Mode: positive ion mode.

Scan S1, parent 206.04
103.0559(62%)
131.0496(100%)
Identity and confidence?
Likely inorganic or metal-containing ion. A better scan would help confirm this. (p = 0.78). Retention time: 418 s.

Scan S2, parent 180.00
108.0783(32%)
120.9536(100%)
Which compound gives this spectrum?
Likely inorganic or metal-containing ion. A better scan would help confirm this. (p = 0.78). Retention time: 409 s.

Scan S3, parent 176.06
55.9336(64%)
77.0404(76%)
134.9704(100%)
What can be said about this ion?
Likely inorganic or metal-containing ion. A better scan would help confirm this. (p = 0.78). Retention time: 425 s.

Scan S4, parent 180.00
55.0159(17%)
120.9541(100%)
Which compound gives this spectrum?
Likely inorganic or metal-containing ion. A better scan would help confirm this. (p = 0.78). Retention time: 414 s.

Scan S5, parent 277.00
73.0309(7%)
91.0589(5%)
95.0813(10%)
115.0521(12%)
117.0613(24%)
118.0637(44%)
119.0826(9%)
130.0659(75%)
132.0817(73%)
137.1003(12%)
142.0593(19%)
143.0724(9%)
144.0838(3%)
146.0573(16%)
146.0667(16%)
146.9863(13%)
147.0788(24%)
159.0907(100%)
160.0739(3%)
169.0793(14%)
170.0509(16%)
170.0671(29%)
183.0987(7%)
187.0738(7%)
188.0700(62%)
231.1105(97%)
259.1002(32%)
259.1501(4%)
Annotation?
Likely inorganic or metal-containing ion. A better scan would help confirm this. (p = 0.78). Retention time: 406 s.

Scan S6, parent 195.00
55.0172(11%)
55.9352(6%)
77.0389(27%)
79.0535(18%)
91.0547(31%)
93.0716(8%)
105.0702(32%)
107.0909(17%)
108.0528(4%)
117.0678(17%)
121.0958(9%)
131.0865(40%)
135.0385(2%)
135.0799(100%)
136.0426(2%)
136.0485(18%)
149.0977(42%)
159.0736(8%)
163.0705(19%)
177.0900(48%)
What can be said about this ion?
Unassigned. Retention time: 424 s.

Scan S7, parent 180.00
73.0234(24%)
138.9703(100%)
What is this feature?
Likely inorganic or metal-containing ion. A better scan would help confirm this. (p = 0.78). Retention time: 411 s.

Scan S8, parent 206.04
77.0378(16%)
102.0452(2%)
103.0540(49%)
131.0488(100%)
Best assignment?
Likely inorganic or metal-containing ion. A better scan would help confirm this. (p = 0.78). Retention time: 423 s.

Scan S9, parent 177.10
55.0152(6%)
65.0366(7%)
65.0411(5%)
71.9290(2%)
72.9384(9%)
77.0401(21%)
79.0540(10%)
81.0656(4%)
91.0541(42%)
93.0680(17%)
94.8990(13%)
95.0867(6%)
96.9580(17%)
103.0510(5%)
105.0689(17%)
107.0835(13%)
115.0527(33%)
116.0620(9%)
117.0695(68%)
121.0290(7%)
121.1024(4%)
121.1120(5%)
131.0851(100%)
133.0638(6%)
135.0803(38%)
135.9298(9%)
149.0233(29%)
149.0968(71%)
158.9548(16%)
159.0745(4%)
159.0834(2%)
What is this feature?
Likely inorganic or metal-containing ion. A better scan would help confirm this. (p = 0.78). Retention time: 426 s.

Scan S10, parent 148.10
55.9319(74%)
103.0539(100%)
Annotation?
Likely inorganic or metal-containing ion. A better scan would help confirm this. (p = 0.78). Retention time: 410 s.

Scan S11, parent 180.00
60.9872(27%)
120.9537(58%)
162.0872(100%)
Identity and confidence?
Likely inorganic or metal-containing ion. A better scan would help confirm this. (p = 0.78). Retention time: 422 s.

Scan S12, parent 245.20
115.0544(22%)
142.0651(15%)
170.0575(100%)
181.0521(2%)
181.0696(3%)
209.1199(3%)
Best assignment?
Likely inorganic or metal-containing ion. A better scan would help confirm this. (p = 0.78). Retention time: 406 s.

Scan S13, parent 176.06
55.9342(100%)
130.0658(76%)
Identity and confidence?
Likely inorganic or metal-containing ion. A better scan would help confirm this. (p = 0.78). Retention time: 422 s.

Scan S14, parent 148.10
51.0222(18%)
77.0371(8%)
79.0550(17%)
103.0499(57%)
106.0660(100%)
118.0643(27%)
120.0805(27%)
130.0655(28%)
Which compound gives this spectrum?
Likely inorganic or metal-containing ion. A better scan would help confirm this. (p = 0.78). Retention time: 420 s.

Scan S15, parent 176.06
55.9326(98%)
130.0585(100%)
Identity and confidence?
Likely inorganic or metal-containing ion. A better scan would help confirm this. (p = 0.78). Retention time: 420 s.

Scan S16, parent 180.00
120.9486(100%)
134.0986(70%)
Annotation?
Likely inorganic or metal-containing ion. A better scan would help confirm this. (p = 0.78). Retention time: 406 s.

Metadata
Species: Mus musculus
Acquired on: ABI Sciex 5600 TripleTOF
Preparation in this study: Serum extracted with 4 volumes cold methanol with deuterated internal standards, dried, redissolved in 10% acetonitrile; reversed-phase UPLC BEH C18, ABI Sciex 5600 TripleTOF.
Run details: treatment: none (chow diet); genotype: wild type; material: serum
Project: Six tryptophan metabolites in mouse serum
